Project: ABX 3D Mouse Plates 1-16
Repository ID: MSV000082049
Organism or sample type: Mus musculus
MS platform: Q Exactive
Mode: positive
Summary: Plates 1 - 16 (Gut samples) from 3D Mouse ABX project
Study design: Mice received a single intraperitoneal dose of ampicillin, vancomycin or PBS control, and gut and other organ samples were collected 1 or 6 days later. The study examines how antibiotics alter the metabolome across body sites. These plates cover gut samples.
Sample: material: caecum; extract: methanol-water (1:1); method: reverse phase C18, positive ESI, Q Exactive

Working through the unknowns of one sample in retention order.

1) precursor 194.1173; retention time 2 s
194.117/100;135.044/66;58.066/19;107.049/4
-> Tentatively (4-carboxyphenyl)methyl-trimethylazanium, C[N+](C)(C)Cc1ccc(C(=O)O)cc1 (C11H16NO2, [M]+).
Fragment ions: 58.066 C3H8N+; 107.049 C7H7O+ (loss of C4H9NO); 135.044 C8H7O2+ (loss of C3H9N); 194.117 C11H16NO2+ (precursor)
Ranked candidates for C11H16NO2 [M]+: (4-carboxyphenyl)methyl-trimethylazanium, C[N+](C)(C)Cc1ccc(C(=O)O)cc1 (0.58); (3-carboxyphenyl)methyl-trimethylazanium, C[N+](C)(C)Cc1cccc(C(=O)O)c1 (0.06); not listed (0.36)

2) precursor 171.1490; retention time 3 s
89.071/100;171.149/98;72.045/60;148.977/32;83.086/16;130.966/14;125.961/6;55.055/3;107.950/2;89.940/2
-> Likely formula C9H18N2O ([M+H]+, ion C9H19N2O+).
Fragment ions: 72.045 C3H6NO+ (loss of C6H13N); 83.086 C6H11+ (loss of C3H8N2O); 89.071 C3H9N2O+ (loss of C6H10); 171.149 C9H19N2O+ (precursor)
Ranked candidates for C9H18N2O [M+H]+: 3-Cyclohexyl-1,1-dimethylurea, CN(C)C(=O)NC1CCCCC1 (0.27); not listed (0.73)

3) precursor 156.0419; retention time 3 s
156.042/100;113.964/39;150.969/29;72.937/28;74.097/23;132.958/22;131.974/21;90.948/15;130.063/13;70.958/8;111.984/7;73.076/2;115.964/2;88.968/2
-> Reads as inorganic or metal-containing ion. A better scan would help confirm this.

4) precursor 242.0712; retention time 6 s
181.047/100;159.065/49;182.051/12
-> [M+Na]+ of C9H14O6, probably triacetin, CC(=O)OCC(COC(C)=O)OC(C)=O. Likely class: Glycerolipids. What was isolated is the M+1 isotope of that ion.

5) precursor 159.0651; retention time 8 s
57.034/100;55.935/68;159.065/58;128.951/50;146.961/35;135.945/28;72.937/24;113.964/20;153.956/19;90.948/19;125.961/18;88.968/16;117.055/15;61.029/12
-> Tentative composition C7H11O4+. Much of the strong signal is not assigned to this ion.

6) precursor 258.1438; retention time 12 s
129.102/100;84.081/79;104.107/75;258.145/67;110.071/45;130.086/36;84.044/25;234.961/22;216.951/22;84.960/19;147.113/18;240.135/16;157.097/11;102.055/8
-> Tentative composition C11H20N3O4+.
Fragment ions: 84.044 C4H6NO+; 84.081 C5H10N+; 102.055 C4H8NO2+; 104.107 C5H14NO+; 110.071 C5H8N3+; 130.086 C6H12NO2+; 147.113 C6H15N2O2+; 157.097 C7H13N2O2+; 240.135 C11H18N3O3+ (loss of H2O); 258.145 C11H20N3O4+ (precursor)
Ranked candidates for C11H19N3O4 [M+H]+: PyroGlu-Lys, NCCCCC(NC(=O)C1CCC(=O)N1)C(=O)O (0.30); not listed (0.70)

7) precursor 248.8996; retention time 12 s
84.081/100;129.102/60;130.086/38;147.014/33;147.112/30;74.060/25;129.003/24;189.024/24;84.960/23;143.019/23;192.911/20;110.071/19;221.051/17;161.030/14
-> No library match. Formula: undetermined.

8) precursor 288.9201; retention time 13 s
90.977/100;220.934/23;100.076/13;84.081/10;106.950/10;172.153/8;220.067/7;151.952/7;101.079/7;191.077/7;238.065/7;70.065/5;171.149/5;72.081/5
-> Reads as inorganic or metal-containing ion.

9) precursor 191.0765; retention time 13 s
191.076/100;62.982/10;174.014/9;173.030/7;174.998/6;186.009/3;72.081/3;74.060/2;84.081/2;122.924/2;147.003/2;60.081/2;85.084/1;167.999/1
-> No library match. Formula: undetermined.

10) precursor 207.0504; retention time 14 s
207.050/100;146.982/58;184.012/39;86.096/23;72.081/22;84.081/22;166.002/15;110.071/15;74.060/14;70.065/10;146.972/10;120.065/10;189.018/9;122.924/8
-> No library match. Formula: undetermined. Small ions: 110.071 C5H8N3+. Commonly read as 110.071 (histidine immonium), though other structures fit.

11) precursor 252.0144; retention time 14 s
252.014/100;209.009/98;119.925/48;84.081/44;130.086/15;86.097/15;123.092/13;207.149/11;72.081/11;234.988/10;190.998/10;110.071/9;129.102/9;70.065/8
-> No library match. Formula: undetermined. Neutral losses: NH3 to 234.988, HNCO to 209.009.

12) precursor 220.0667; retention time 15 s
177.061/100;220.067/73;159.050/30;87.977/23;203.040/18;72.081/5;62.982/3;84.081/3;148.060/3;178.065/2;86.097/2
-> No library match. Formula: undetermined. Neutral losses: NH3 to 203.040, HNCO to 177.061.

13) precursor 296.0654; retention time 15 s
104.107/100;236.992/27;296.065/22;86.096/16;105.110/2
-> [M+K]+ of C8H20NO6P, probably Glycero-3-phosphocholine, C[N+](C)(C)CCOP(=O)([O-])OCC(O)CO.
Fragment ions: 86.096 C5H12N+; 104.107 C5H14NO+ choline; 236.992 C5H11KO6P+ from *CCOP(=O)([O-])OCC(O)CO; 296.065 C8H20KNO6P+ (precursor)
Ranked candidates for C8H20NO6P [M+K]+: Glycero-3-phosphocholine, C[N+](C)(C)CCOP(=O)([O-])OCC(O)CO (0.87); not listed (0.13)

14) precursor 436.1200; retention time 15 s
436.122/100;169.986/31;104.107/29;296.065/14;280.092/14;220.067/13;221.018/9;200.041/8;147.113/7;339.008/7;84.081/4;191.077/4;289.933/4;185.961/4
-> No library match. Tentative formulas, best first: C16H26N3O7S2+, score 0.28. Small ions: 147.113 C6H15N2O2+, 104.107 C5H14NO+, 84.081 C5H10N+. Commonly read as 104.107 (choline), though other structures fit.

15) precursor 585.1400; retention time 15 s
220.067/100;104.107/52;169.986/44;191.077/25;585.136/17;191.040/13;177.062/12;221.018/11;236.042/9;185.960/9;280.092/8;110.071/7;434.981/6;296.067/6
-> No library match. Formula: undetermined. Small ions: 110.071 C5H8N3+, 104.107 C5H14NO+. Commonly read as 104.107 (choline), though other structures fit.

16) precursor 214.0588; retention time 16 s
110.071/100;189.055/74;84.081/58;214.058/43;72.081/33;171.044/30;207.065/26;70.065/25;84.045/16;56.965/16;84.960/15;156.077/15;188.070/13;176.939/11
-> Tentatively Citrulline, NC(=O)NCCCC(N)C(=O)O (C6H13N3O3, [M+K]+).
Fragment ions: 70.065 C4H8N+; 72.081 C4H10N+; 84.045 C4H6NO+; 84.081 C5H10N+; 110.071 C5H8N3+; 156.077 C6H10N3O2+ (loss of H3KO); 214.058 C6H13KN3O3+ (precursor)
Ranked candidates for C6H13N3O3 [M+K]+: Citrulline, NC(=O)NCCCC(N)C(=O)O (0.55); not listed (0.45)

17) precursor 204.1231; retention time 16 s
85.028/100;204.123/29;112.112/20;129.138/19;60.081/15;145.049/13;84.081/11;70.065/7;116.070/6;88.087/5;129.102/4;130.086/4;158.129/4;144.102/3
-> [M]+ of C9H18NO4; a weak lead is Acetylcarnitine, CC(=O)OC(CC(=O)O)C[N+](C)(C)C or something close to it.
Fragment ions: 60.081 C3H10N+; 70.065 C4H8N+; 84.081 C5H10N+; 85.028 C4H5O2+; 112.112 C7H14N+ (loss of C2H4O4); 116.070 C5H10NO2+ (loss of C4H8O2); 145.049 C6H9O4+ (loss of C3H9N); 204.123 C9H18NO4+ (precursor)
Ranked candidates for C9H18NO4 [M+H]+: Acetylcarnitine, CC(=O)OC(CC(=O)O)C[N+](C)(C)C (0.30); not listed (0.70)

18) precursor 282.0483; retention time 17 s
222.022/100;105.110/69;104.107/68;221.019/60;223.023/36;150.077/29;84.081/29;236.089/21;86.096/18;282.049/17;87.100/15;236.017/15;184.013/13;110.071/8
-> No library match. Formula: undetermined. Small ions: 150.077 C6H8N5+, 110.071 C5H8N3+.

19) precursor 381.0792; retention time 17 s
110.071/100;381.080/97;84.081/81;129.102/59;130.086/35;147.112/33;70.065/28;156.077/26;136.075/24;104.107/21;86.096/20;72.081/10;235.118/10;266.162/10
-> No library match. Tentative formulas, best first: C14H17N6O3S2+, score 0.21. Small ions: 156.077 C6H10N3O2+, 147.112 C6H15N2O2+, 136.075 C8H10NO+, 130.086 C6H12NO2+, 110.071 C5H8N3+, 104.107 C5H14NO+, 86.096 C5H12N+, 84.081 C5H10N+, 72.081 C4H10N+, 70.065 C4H8N+. Commonly read as 136.075 (tyrosine immonium), 110.071 (histidine immonium), 104.107 (choline), though other structures fit.

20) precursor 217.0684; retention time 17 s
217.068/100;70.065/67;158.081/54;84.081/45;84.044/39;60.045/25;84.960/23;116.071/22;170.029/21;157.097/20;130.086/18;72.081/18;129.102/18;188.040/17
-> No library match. Formula: undetermined. Small ions: 84.044 C4H6NO+, 70.065 C4H8N+, 60.045 C2H6NO+. Commonly read as 84.044 (glutamate or glutamine fragment), 70.065 (proline immonium), though other structures fit.

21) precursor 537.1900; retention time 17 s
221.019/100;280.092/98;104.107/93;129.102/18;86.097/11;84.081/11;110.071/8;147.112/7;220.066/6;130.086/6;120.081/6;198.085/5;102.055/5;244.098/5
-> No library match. Tentative formulas, best first: C19H34N2NaO14+, score 0.59. If right, neutral C19H34N2O14, [M+Na]+. If C19H34N2NaO14+: fragment formulas: 221.019 C9H5N2O5+, 147.112 C6H15N2O2+, 130.086 C6H12NO2+, 120.081 C8H10N+, 104.107 C5H14NO+, 102.055 C4H8NO2+, 86.097 C5H12N+, 84.081 C5H10N+.

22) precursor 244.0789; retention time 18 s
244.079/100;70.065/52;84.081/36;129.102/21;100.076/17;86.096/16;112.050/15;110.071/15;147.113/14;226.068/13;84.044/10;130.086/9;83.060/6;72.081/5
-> Tentative composition C8H15NNaO6+.
Fragment ions: 70.065 C4H8N+; 72.081 C4H10N+; 84.044 C4H6NO+; 84.081 C5H10N+; 86.096 C5H12N+; 100.076 C5H10NO+; 130.086 C6H12NO2+; 226.068 C8H13NNaO5+ (loss of H2O); 244.079 C8H15NNaO6+ (precursor)
Ranked candidates for C8H15NO6 [M+Na]+: N-acetylglucosamine, CC(=O)NC1C(O)OC(CO)C(O)C1O (0.18); CN(C=O)C1C(O)OC(CO)C(O)C1O (0.13); N-Acetyl-D-Mannosamine, CC(=O)NC(C=O)C(O)C(O)C(O)CO (0.12); not listed (0.57)

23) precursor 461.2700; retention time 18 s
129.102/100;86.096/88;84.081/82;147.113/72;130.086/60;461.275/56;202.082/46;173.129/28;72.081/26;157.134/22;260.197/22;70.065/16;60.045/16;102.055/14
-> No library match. Formula: undetermined. Small ions: 173.129 C8H17N2O2+, 157.134 C8H17N2O+, 147.113 C6H15N2O2+, 130.086 C6H12NO2+, 102.055 C4H8NO2+, 86.096 C5H12N+, 84.081 C5H10N+, 72.081 C4H10N+, 70.065 C4H8N+, 60.045 C2H6NO+. Commonly read as 86.096 (leucine or isoleucine immonium), 84.081 (lysine or pipecolate immonium), 70.065 (proline immonium), though other structures fit.

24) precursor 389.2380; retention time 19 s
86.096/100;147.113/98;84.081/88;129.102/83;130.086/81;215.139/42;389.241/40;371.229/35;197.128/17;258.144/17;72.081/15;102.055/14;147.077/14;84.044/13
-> [M+H]+ of C17H32N4O6; a weak lead is glutamylleucyllysine, CC(C)CC(NC(=O)C(N)CCC(=O)O)C(=O)NC(CCCCN)C(=O)O or something close to it. Likely class: Polypeptides.
Fragment ions: 72.081 C4H10N+; 84.044 C4H6NO+; 84.081 C5H10N+; 86.096 C5H12N+; 102.055 C4H8NO2+; 130.086 C6H12NO2+; 147.077 C5H11N2O3+; 147.113 C6H15N2O2+; 197.128 C10H17N2O2+; 215.139 C10H19N2O3+; 258.144 C11H20N3O4+; 371.229 C17H31N4O5+ (loss of H2O); 389.241 C17H33N4O6+ (precursor)
Ranked candidates for C17H32N4O6 [M+H]+: glutamylleucyllysine, CC(C)CC(NC(=O)C(N)CCC(=O)O)C(=O)NC(CCCCN)C(=O)O (0.21); leucylglutamyllysine, CC(C)CC(N)C(=O)NC(CCC(=O)O)C(=O)NC(CCCCN)C(=O)O (0.09); glutamylisoleucyllysine, CCC(C)C(NC(=O)C(N)CCC(=O)O)C(=O)NC(CCCCN)C(=O)O (0.06); IEK, CCC(C)C(N)C(=O)NC(CCC(=O)O)C(=O)NC(CCCCN)C(=O)O (0.04); not listed (0.60)

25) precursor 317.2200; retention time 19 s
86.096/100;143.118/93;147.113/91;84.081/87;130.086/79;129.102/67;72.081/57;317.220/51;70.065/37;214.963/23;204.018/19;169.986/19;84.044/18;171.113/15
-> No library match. Formula: undetermined. Small ions: 147.113 C6H15N2O2+, 143.118 C7H15N2O+, 130.086 C6H12NO2+, 86.096 C5H12N+, 84.081 C5H10N+, 84.044 C4H6NO+, 72.081 C4H10N+, 70.065 C4H8N+. Commonly read as 86.096 (leucine or isoleucine immonium), 84.081 (lysine or pipecolate immonium), 84.044 (glutamate or glutamine fragment), though other structures fit.

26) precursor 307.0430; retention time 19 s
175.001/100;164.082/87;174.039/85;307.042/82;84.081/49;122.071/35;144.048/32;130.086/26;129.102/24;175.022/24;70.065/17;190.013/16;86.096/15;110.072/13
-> Tentatively Inosine, O=c1nc[nH]c2c1ncn2C1OC(CO)C(O)C1O (C10H12N4O5, [M+K]+).
Fragment ions: 70.065 C4H8N+; 84.081 C5H10N+; 110.072 C5H8N3+; 122.071 C6H8N3+; 164.082 C8H10N3O+; 174.039 C4H6N4O4+•; 175.001 C5H4KN4O+; 307.042 C10H12KN4O5+ (precursor)

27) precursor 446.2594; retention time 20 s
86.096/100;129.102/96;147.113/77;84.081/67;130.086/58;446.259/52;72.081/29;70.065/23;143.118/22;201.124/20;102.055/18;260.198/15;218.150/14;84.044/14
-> Likely formula C19H35N5O7 ([M+H]+, ion C19H36N5O7+).
Fragment ions: 70.065 C4H8N+; 72.081 C4H10N+; 84.044 C4H6NO+; 84.081 C5H10N+; 86.096 C5H12N+; 102.055 C4H8NO2+; 130.086 C6H12NO2+; 143.118 C7H15N2O+; 147.113 C6H15N2O2+; 201.124 C9H17N2O3+; 218.150 C9H20N3O3+; 260.198 C12H26N3O3+; 446.259 C19H36N5O7+ (precursor)

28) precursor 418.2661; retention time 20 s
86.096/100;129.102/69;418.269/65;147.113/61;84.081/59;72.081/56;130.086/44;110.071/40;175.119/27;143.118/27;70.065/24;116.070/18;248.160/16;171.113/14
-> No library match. Tentative formulas, best first: C18H36N5O6+, score 0.13. Small ions: 171.113 C8H15N2O2+, 147.113 C6H15N2O2+, 143.118 C7H15N2O+, 130.086 C6H12NO2+, 116.070 C5H10NO2+, 110.071 C5H8N3+, 86.096 C5H12N+, 84.081 C5H10N+, 72.081 C4H10N+, 70.065 C4H8N+. Commonly read as 110.071 (histidine immonium), 86.096 (leucine or isoleucine immonium), 84.081 (lysine or pipecolate immonium), though other structures fit.

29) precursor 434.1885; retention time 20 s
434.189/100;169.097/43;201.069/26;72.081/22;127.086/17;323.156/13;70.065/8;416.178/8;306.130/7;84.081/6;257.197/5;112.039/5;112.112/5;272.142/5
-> Likely formula C17H31N5O4S2 ([M+H]+, ion C17H32N5O4S2+). Likely class: Carboxylic acids and derivatives.
Fragment ions: 70.065 C4H8N+; 72.081 C4H10N+; 84.081 C5H10N+; 112.039 C5H6NO2+; 112.112 C7H14N+; 127.086 C6H11N2O+; 169.097 C8H13N2O2+; 257.197 C12H25N4O2+; 272.142 C12H22N3O2S+; 306.130 C12H24N3O2S2+; 323.156 C12H27N4O2S2+; 416.178 C17H30N5O3S2+ (loss of H2O); 434.189 C17H32N5O4S2+ (precursor)
